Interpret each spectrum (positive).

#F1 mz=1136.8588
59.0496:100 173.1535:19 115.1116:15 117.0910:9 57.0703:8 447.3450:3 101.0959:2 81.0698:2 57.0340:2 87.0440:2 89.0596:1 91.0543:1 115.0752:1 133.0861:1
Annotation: Small ions: 59.0496 C3H7O+, 57.0703 C4H9+. Elutes at 8.9 min.

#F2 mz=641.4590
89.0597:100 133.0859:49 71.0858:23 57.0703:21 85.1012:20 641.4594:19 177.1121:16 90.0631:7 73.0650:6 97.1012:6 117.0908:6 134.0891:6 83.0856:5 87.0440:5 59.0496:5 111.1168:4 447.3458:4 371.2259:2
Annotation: Likely formula C34H66O9 ([M+Na]+, ion C34H66NaO9+). This ion alone may not settle the call. Elutes at 9.0 min.

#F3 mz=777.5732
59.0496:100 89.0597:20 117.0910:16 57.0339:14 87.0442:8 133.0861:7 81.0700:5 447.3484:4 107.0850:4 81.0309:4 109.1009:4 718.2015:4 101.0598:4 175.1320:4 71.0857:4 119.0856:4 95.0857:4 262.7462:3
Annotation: Ion formula probably C40H82NaO12+. This ion alone may not settle the call. Elutes at 8.9 min.

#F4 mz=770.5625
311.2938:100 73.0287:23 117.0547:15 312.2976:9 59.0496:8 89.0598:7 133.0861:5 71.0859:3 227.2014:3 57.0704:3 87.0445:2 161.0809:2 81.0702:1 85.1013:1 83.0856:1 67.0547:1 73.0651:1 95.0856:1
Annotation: Tentatively CCCCCCCCCCCCCCCCCC(=O)OCCOCCOCCOCCOCCOCCOCCOCCOCCOCCC(=O)O or a related isomer (C39H76O13, [M+NH4]+). Elutes at 8.8 min.
Candidates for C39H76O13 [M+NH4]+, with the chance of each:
  CCCCCCCCCCCCCCCCCC(=O)OCCOCCOCCOCCOCCOCCOCCOCCOCCOCCC(=O)O 0.51
  other 0.49

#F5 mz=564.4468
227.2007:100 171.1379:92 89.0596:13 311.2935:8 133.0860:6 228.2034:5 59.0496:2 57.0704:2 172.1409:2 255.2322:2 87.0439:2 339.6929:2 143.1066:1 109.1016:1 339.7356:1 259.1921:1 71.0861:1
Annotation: [M+NH4]+ of C30H58O8; probably CCCCCCCCCCCC(=O)OCCOCCOCCOCCOCCOC(=O)CCCCCCC or a near isomer. Likely class: Glycerolipids. Elutes at 8.8 min.
Candidates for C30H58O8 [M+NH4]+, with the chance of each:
  CCCCCCCCCCCC(=O)OCCOCCOCCOCCOCCOC(=O)CCCCCCC 0.71
  CCCCCCCCCCCC(=O)OCCOCCOCCOCCOCCOC(=O)C(CC)CCCC 0.07
  other 0.22

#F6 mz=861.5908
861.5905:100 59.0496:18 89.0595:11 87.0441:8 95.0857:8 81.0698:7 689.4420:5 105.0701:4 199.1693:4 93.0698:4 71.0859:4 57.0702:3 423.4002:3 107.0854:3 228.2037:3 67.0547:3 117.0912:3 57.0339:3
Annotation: Ion formula probably C44H86NaO14+. This scan alone may not settle the call. Elutes at 8.9 min.
Candidates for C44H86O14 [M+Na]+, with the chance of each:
  CCCCCCCCCCCC(=O)OCCOCCOCCOCCOCCOCCOCCOCCOCCOCCOCCOC(=O)CCCCCCCCC 0.24
  other 0.76

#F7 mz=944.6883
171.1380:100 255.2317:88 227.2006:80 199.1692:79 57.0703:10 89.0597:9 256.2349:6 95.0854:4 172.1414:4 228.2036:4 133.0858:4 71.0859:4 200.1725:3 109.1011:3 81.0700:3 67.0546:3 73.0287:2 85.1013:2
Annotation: Likely formula C48H94O16 ([M+NH4]+, ion C48H98NO16+). Likely class: Glycerolipids. Elutes at 8.9 min.
Candidates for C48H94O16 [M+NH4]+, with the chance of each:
  CCCCCCCCCCCCCC(=O)OCCOCCOCCOCCOCCOCCOCCOCCOCCOCCOCCOCCOCCOC(=O)CCCCCCC (in silico) 0.11
  CCCCCCCCCCCC(=O)OCCOCCOCCOCCOCCOCCOCCOCCOCCOCCOCCOCCOCCOC(=O)CCCCCCCCC (in silico) 0.10
  other 0.79

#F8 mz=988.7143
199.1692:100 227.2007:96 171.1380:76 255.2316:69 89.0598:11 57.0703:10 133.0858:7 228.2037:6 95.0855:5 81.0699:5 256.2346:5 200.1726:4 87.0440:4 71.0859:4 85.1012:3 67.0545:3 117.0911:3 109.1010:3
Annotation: Likely formula C50H98O17 ([M+NH4]+, ion C50H102NO17+). Elutes at 8.8 min.
Candidates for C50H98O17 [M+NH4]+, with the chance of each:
  CCCCCCCCCCCC(=O)OCCOCCOCCOCCOCCOCCOCCOCCOCCOCCOCCOCCOCCOCCOC(=O)CCCCCCCCC (in silico) 0.16
  other 0.84

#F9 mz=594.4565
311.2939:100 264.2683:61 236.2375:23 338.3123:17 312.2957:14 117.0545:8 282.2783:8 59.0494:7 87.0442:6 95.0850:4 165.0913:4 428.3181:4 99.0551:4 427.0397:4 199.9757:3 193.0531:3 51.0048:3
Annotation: Small ions: 117.0545 C5H9O3+, 87.0442 C4H7O2+, 59.0494 C3H7O+. Elutes at 9.0 min.

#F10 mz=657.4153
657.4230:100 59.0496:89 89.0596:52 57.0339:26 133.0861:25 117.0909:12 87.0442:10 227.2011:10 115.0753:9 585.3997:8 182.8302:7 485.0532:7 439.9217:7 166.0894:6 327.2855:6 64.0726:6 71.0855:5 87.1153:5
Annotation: Small ions: 89.0596 C4H9O2+, 87.0442 C4H7O2+, 71.0855 C5H11+, 59.0496 C3H7O+, 57.0339 C3H5O+. Often a marker: 89.0596 (polyethylene glycol unit); isomers are possible. Elutes at 8.8 min.

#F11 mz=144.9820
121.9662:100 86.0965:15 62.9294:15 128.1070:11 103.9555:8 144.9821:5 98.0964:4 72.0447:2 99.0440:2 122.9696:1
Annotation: Likely inorganic or metal-containing ion. This scan alone may not settle the call. Elutes at 8.8 min.

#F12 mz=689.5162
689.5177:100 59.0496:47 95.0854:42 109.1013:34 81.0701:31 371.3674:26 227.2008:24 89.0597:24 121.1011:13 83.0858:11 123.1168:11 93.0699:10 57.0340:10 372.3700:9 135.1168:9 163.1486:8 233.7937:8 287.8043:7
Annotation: Tentatively CCCCCCCCCCCCOCC(C)OCC(C)OCC(C)OCC(C)OCC(C)OCC(C)OCCOCCOCCO or a related isomer (C36H74O10, [M+Na]+). Likely class: Organooxygen compounds. This ion alone may not settle the call. Elutes at 8.9 min.

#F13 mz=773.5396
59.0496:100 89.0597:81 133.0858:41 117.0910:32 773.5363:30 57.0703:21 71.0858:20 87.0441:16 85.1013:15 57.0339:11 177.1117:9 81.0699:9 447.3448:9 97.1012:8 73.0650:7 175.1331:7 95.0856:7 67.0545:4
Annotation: Tentatively CCCCCCCCCCCC(=O)OCCOCCOCCOCCOCCOCCOCCOCCOCCOC(=O)CCCCCCCCC or a related isomer (C40H78O12, [M+Na]+). This ion alone may not settle the call. Elutes at 8.9 min.

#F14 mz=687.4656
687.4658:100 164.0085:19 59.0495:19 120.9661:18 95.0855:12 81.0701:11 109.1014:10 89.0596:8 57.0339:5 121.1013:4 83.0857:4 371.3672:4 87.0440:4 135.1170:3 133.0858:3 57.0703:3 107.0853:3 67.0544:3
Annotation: Likely formula C35H68O11 ([M+Na]+, ion C35H68NaO11+). This ion alone may not settle the call. Elutes at 8.9 min.

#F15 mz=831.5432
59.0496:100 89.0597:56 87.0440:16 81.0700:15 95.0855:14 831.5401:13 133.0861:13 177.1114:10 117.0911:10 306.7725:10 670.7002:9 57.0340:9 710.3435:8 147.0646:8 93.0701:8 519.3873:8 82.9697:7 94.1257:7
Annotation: Small ions: 95.0855 C7H11+, 89.0597 C4H9O2+, 87.0440 C4H7O2+, 81.0700 C6H9+, 59.0496 C3H7O+. Often a marker: 89.0597 (polyethylene glycol unit); isomers are possible. Elutes at 8.9 min.

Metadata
Species: Homo sapiens
Acquired on: Q Exactive
Study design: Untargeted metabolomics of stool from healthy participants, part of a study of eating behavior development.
Run details: material: stool; clinical group: healthy; extract: ethanol-water (9:1); method: C18 RP-UHPLC, Q Exactive, positive mode
Project: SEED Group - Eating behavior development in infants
